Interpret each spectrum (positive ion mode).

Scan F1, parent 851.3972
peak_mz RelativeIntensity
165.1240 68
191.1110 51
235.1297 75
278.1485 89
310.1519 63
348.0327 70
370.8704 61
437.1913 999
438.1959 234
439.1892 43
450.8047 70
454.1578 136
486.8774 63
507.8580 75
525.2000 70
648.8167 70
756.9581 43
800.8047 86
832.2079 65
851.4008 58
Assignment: Ion formula probably C48H60NaO12+. This scan alone may not settle the call. RT 235 s.
Peak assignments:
  165.1240 = C9H18NaO+
  235.1297 = C12H20NaO3+
  851.4008 = C48H60NaO12+ (precursor)

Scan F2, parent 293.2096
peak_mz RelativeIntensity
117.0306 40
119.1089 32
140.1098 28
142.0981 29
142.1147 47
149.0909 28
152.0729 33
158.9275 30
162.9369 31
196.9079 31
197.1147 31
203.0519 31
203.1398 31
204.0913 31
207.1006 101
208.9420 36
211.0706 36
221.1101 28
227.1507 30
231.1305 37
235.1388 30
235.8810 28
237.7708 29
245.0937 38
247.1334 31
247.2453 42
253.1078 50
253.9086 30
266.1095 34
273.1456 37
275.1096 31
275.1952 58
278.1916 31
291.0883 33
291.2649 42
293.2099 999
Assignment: Ion formula probably C16H30NaO3+. This ion alone may not settle the call. RT 260 s.

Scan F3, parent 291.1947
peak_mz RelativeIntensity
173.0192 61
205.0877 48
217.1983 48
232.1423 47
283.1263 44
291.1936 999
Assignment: Ion formula probably C18H27O3+. This scan alone may not settle the call. RT 286 s.

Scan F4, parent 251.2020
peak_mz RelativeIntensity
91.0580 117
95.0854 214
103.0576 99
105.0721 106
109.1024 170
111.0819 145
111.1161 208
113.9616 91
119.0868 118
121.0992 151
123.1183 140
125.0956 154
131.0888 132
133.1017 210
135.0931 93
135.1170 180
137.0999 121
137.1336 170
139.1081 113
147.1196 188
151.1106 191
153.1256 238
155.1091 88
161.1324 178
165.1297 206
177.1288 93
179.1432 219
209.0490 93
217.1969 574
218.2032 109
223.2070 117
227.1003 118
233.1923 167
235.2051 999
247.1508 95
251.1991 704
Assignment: Ion formula probably C16H27O2+. RT 294 s.

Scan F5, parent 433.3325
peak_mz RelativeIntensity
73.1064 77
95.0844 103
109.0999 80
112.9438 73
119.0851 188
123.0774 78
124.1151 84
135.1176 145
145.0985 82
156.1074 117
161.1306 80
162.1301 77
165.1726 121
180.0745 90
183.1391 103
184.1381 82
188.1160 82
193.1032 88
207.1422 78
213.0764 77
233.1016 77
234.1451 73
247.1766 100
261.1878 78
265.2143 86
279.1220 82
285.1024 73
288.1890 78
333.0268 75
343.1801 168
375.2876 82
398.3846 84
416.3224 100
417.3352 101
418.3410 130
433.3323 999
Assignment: Ion formula probably C27H45O4+. RT 297 s.

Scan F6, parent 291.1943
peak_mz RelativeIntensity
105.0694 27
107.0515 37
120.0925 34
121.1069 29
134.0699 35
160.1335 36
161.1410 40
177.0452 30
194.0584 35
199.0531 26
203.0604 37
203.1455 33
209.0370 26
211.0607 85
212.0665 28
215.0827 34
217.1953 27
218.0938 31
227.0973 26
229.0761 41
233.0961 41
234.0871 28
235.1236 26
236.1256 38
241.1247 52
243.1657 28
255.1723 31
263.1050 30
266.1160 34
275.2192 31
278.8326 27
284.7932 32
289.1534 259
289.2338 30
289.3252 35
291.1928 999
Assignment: Ion formula probably C16H28NaO3+. This ion alone may not settle the call. RT 311 s.

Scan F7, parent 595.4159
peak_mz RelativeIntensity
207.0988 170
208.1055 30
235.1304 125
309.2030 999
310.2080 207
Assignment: Ion formula probably C32H60NaO8+. RT 314 s.
Peak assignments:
  207.0988 = C10H16NaO3+

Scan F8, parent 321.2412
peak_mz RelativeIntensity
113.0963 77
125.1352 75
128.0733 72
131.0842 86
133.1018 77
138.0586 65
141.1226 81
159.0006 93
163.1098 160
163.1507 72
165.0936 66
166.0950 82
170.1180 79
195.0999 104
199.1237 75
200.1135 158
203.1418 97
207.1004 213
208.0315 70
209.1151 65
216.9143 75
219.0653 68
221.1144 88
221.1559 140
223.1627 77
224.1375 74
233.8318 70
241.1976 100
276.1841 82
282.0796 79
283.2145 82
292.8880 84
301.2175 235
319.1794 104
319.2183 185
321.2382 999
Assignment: Ion formula probably C20H33O3+. RT 360 s.

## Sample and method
Species: Cyanobacteria
Instrument: maXis
Preparation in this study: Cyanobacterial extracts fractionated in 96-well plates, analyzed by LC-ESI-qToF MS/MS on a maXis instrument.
Method: LC-ESI-qToF MS/MS, maXis
Dataset: Cyanobacteria
Accession: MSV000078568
